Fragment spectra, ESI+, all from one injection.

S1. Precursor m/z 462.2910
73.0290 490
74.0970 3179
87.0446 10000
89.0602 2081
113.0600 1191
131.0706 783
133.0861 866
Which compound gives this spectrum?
Best ion formula, uncertain: C19H44NO11+. Eluted at 3.2 min.
Peak formulas, by exact mass: m/z 133.0861 C6H13O3+; m/z 131.0706 C6H11O3+; m/z 113.0600 C6H9O2+; m/z 89.0602 C4H9O2+; m/z 87.0446 C4H7O2+; m/z 73.0290 C3H5O2+

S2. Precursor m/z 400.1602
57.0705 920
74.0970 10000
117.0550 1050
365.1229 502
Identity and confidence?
Best ion formula, uncertain: C18H26NO9+. Eluted at 3.3 min.
Peak formulas, by exact mass: m/z 117.0550 C5H9O3+; m/z 74.0970 C4H12N+; m/z 57.0705 C4H9+

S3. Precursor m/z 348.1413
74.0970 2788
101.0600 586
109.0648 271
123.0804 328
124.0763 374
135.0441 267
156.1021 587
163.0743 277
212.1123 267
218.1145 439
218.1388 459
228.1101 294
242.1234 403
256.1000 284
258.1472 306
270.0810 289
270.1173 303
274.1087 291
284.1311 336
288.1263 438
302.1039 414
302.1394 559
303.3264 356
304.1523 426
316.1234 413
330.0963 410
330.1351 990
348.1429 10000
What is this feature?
Ion C16H23NNaO6+, likely [M+Na]+ of C16H23NO6; structure open. Class: Carboxylic acids and derivatives. This ion alone may not settle the call. Eluted at 3.6 min.
Peak formulas, by exact mass: m/z 348.1429 C16H23NNaO6+ precursor; m/z 304.1523 C15H23NNaO4+ (loss of CO2); m/z 274.1087 C15H16NO4+ (loss of CH7NaO2); m/z 258.1472 C14H21NNaO2+ (loss of C2H2O4); m/z 218.1388 C10H20NO4+ (loss of C6H3NaO2); m/z 163.0743 C8H12NaO2+ (loss of C8H11NO4); m/z 156.1021 C8H14NO2+ (loss of C8H9NaO4); m/z 135.0441 C8H7O2+; m/z 124.0763 C7H10NO+; m/z 123.0804 C8H11O+; m/z 109.0648 C7H9O+; m/z 101.0600 C5H9O2+; m/z 74.0970 C4H12N+

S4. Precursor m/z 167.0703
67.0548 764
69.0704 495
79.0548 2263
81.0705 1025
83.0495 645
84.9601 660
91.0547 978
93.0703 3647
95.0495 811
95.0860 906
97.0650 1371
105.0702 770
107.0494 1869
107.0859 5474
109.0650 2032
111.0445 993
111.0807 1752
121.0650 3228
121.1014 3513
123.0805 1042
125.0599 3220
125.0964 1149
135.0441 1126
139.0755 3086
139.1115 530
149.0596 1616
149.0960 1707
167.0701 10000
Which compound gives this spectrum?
Ion C9H11O3+, likely [M+H]+ of C9H10O3; structure open. Eluted at 3.9 min.
Peak formulas, by exact mass: m/z 167.0701 C9H11O3+ precursor; m/z 149.0596 C9H9O2+ (loss of H2O); m/z 139.0755 C8H11O2+ (loss of CO); m/z 135.0441 C8H7O2+ (loss of CH4O); m/z 125.0599 C7H9O2+ (loss of C2H2O); m/z 123.0805 C8H11O+ (loss of CO2); m/z 121.0650 C8H9O+ (loss of CH2O2); m/z 111.0807 C7H11O+ (loss of C2O2); m/z 111.0445 C6H7O2+ (loss of C3H4O); m/z 109.0650 C7H9O+ (loss of C2H2O2); m/z 107.0494 C7H7O+ (loss of C2H4O2); m/z 105.0702 C8H9+ (loss of CH2O3); m/z 97.0650 C6H9O+ (loss of C3H2O2); m/z 95.0860 C7H11+ (loss of C2O3); m/z 95.0495 C6H7O+ (loss of C3H4O2); m/z 93.0703 C7H9+ (loss of C2H2O3); m/z 91.0547 C7H7+ (loss of C2H4O3); m/z 83.0495 C5H7O+ (loss of C4H4O2); m/z 81.0705 C6H9+ (loss of C3H2O3); m/z 79.0548 C6H7+ (loss of C3H4O3); m/z 69.0704 C5H9+ (loss of C4H2O3); m/z 67.0548 C5H7+ (loss of C4H4O3)

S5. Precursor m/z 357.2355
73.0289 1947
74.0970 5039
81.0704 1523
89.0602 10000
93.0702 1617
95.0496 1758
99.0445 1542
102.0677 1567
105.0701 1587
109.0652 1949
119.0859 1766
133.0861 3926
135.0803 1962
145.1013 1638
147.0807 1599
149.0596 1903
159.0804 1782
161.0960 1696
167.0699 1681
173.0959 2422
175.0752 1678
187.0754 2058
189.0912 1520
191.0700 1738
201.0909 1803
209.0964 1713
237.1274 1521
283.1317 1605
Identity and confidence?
Fragments with one fitting formula: 145.1013 C11H13+, 133.0861 C6H13O3+, 119.0859 C9H11+, 109.0652 C7H9O+, 105.0701 C8H9+, 99.0445 C5H7O2+, 95.0496 C6H7O+, 93.0702 C7H9+, 89.0602 C4H9O2+, 81.0704 C6H9+, 74.0970 C4H12N+, 73.0289 C3H5O2+. Eluted at 4.2 min.

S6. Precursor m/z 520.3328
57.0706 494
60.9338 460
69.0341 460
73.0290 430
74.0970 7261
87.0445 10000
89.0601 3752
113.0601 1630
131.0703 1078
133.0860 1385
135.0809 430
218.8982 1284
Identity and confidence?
Best ion formula, uncertain: C22H50NO12+. Class: Organooxygen compounds. Eluted at 4.2 min.
Peak formulas, by exact mass: m/z 135.0809 C9H11O+; m/z 133.0860 C6H13O3+; m/z 131.0703 C6H11O3+; m/z 113.0601 C6H9O2+; m/z 89.0601 C4H9O2+; m/z 87.0445 C4H7O2+; m/z 73.0290 C3H5O2+; m/z 69.0341 C4H5O+; m/z 57.0706 C4H9+

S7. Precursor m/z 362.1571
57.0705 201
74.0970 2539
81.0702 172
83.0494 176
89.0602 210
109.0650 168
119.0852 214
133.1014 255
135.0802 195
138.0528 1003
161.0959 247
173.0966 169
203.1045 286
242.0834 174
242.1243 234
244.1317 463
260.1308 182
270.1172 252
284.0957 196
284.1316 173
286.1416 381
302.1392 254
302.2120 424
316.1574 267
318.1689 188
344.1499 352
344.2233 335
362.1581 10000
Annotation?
Best ion formula, uncertain: C17H25NNaO6+. Eluted at 4.3 min.
Peak formulas, by exact mass: m/z 362.1581 C17H25NNaO6+ precursor; m/z 318.1689 C16H25NNaO4+ (loss of CO2); m/z 302.1392 C17H20NO4+ (loss of H5NaO2); m/z 286.1416 C15H21NNaO3+ (loss of C2H4O3); m/z 244.1317 C13H19NNaO2+ (loss of C4H6O4); m/z 203.1045 C11H16NaO2+ (loss of C6H9NO4); m/z 173.0966 C12H13O+ (loss of C5H12NNaO5); m/z 161.0959 C11H13O+; m/z 138.0528 C5H9NNaO2+; m/z 135.0802 C9H11O+; m/z 133.1014 C10H13+; m/z 119.0852 C9H11+; m/z 109.0650 C7H9O+; m/z 89.0602 C4H9O2+; m/z 83.0494 C5H7O+; m/z 81.0702 C6H9+; m/z 74.0970 C4H12N+; m/z 57.0705 C4H9+

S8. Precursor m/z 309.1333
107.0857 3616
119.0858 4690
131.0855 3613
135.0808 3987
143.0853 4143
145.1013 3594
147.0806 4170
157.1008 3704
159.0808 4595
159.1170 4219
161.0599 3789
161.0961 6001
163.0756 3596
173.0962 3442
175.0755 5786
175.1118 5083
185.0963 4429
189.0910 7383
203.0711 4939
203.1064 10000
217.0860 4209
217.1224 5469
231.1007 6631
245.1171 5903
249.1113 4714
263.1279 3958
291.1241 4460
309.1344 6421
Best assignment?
Ion C16H21O6+, likely [M+H]+ of C16H20O6; structure open. Eluted at 4.4 min.
Peak formulas, by exact mass: m/z 309.1344 C16H21O6+ precursor; m/z 291.1241 C16H19O5+ (loss of H2O); m/z 263.1279 C15H19O4+ (loss of CH2O2); m/z 245.1171 C15H17O3+ (loss of CH2O2 + H2O); m/z 217.1224 C14H17O2+ (loss of C2H4O4); m/z 217.0860 C13H13O3+ (loss of C3H8O3); m/z 203.1064 C13H15O2+ (loss of C3H6O4); m/z 203.0711 C12H11O3+ (loss of C4H10O3); m/z 189.0910 C12H13O2+ (loss of C4H8O4); m/z 185.0963 C13H13O+ (loss of C3H8O5); m/z 175.1118 C12H15O+ (loss of C4H6O5); m/z 175.0755 C11H11O2+ (loss of C5H10O4); m/z 173.0962 C12H13O+ (loss of C4H8O5); m/z 163.0756 C10H11O2+ (loss of C6H10O4); m/z 161.0961 C11H13O+ (loss of C5H8O5); m/z 161.0599 C10H9O2+ (loss of C6H12O4); m/z 159.1170 C12H15+ (loss of C4H6O6); m/z 159.0808 C11H11O+ (loss of C5H10O5); m/z 157.1008 C12H13+ (loss of C4H8O6); m/z 147.0806 C10H11O+ (loss of C6H10O5); m/z 145.1013 C11H13+ (loss of C5H8O6); m/z 143.0853 C11H11+ (loss of C5H10O6); m/z 135.0808 C9H11O+ (loss of C7H10O5); m/z 131.0855 C10H11+ (loss of C6H10O6); m/z 119.0858 C9H11+ (loss of C7H10O6); m/z 107.0857 C8H11+

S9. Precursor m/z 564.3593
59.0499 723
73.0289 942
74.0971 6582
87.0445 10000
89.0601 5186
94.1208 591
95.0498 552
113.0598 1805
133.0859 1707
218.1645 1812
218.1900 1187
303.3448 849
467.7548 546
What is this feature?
Best ion formula, uncertain: C24H54NO13+. Eluted at 4.4 min.
Peak formulas, by exact mass: m/z 218.1900 C15H24N+; m/z 133.0859 C6H13O3+; m/z 113.0598 C6H9O2+; m/z 95.0498 C6H7O+; m/z 89.0601 C4H9O2+; m/z 87.0445 C4H7O2+; m/z 73.0289 C3H5O2+; m/z 59.0499 C3H7O+

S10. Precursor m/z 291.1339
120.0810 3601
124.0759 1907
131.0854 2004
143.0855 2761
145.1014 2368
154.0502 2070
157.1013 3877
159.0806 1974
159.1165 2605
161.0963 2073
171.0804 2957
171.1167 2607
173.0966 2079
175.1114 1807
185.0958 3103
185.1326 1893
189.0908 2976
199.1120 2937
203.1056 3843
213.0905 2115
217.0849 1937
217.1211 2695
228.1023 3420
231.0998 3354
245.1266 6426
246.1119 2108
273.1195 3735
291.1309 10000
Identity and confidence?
Fragments with one fitting formula: 171.0804 C12H11O+, 161.0963 C11H13O+, 159.0806 C11H11O+, 157.1013 C12H13+, 154.0502 C7H8NO3+, 145.1014 C11H13+, 143.0855 C11H11+, 131.0854 C10H11+, 124.0759 C7H10NO+, 120.0810 C8H10N+. Eluted at 4.5 min.

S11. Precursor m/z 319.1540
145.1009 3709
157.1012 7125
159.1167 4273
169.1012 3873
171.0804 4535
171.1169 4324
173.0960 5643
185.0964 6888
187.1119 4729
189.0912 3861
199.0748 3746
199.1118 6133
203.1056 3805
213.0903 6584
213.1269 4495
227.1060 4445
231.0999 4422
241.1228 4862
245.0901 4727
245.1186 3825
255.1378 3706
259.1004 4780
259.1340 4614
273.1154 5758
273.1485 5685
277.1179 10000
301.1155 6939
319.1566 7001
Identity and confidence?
Ion C18H23O5+, likely [M+H]+ of C18H22O5; structure open. Eluted at 4.5 min.
Peak formulas, by exact mass: m/z 319.1566 C18H23O5+ precursor; m/z 273.1485 C17H21O3+ (loss of CH2O2); m/z 259.1340 C16H19O3+ (loss of C2H4O2); m/z 255.1378 C17H19O2+ (loss of CH2O2 + H2O); m/z 245.1186 C15H17O3+ (loss of C3H6O2); m/z 241.1228 C16H17O2+ (loss of C2H6O3); m/z 199.1118 C14H15O+ (loss of C4H8O4); m/z 189.0912 C12H13O2+ (loss of C6H10O3); m/z 187.1119 C13H15O+ (loss of C5H8O4); m/z 185.0964 C13H13O+ (loss of C5H10O4); m/z 173.0960 C12H13O+ (loss of C6H10O4); m/z 171.1169 C13H15+ (loss of C5H8O5); m/z 171.0804 C12H11O+ (loss of C6H12O4); m/z 169.1012 C13H13+ (loss of C5H10O5); m/z 159.1167 C12H15+ (loss of C6H8O5); m/z 157.1012 C12H13+ (loss of C6H10O5); m/z 145.1009 C11H13+ (loss of C7H10O5)

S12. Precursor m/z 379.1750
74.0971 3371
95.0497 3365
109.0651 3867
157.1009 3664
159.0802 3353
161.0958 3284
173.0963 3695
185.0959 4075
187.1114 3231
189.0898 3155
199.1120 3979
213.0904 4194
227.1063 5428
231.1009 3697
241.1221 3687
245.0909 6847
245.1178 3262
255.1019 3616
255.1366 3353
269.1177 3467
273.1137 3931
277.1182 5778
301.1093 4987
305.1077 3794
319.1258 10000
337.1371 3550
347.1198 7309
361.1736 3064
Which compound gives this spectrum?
Composition C20H27O7+; not identified further. Eluted at 4.6 min.

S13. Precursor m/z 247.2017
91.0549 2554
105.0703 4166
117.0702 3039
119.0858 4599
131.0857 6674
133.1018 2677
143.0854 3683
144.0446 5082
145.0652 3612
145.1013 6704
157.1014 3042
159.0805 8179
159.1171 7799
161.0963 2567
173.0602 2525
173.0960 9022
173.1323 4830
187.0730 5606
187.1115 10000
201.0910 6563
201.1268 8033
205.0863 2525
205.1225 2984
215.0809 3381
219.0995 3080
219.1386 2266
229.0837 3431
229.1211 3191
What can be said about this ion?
Unknown. Eluted at 4.8 min.

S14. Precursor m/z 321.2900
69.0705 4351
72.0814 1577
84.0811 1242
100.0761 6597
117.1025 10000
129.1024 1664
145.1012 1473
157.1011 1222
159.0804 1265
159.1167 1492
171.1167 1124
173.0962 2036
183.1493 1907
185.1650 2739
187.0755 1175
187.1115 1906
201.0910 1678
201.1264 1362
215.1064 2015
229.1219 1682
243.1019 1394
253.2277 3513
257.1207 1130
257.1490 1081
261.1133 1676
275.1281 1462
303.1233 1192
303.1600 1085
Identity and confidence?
Best ion formula, uncertain: C20H37N2O+. This scan alone may not settle the call. Eluted at 4.9 min.
Peak formulas, by exact mass: m/z 253.2277 C15H29N2O+ (loss of C5H8); m/z 185.1650 C10H21N2O+ (loss of C10H16); m/z 183.1493 C10H19N2O+ (loss of C10H18); m/z 173.0962 C12H13O+ (loss of C8H24N2); m/z 171.1167 C13H15+ (loss of C7H22N2O); m/z 159.1167 C12H15+ (loss of C8H22N2O); m/z 159.0804 C11H11O+ (loss of C9H26N2); m/z 157.1011 C12H13+ (loss of C8H24N2O); m/z 145.1012 C11H13+ (loss of C9H24N2O); m/z 129.1024 C6H13N2O+ (loss of C14H24); m/z 117.1025 C5H13N2O+; m/z 100.0761 C5H10NO+; m/z 84.0811 C5H10N+; m/z 72.0814 C4H10N+; m/z 69.0705 C5H9+

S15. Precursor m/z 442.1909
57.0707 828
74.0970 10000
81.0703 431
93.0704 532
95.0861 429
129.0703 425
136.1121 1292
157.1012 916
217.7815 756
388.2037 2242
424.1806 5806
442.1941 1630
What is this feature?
Losses from the precursor: H2O to 424.1806. Fragments with one fitting formula: 157.1012 C12H13+, 136.1121 C9H14N+, 93.0704 C7H9+, 74.0970 C4H12N+. Eluted at 5.1 min.

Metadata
Source given for the study: environmental samples
Mass spectrometer: Q Exactive HF
Preparation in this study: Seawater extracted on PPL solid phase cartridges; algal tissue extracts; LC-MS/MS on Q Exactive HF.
Extract: PPL solid phase extraction
Water position: Mid_water
Material: seawater dissolved organic matter
Setting: kelp forest site 2
Project: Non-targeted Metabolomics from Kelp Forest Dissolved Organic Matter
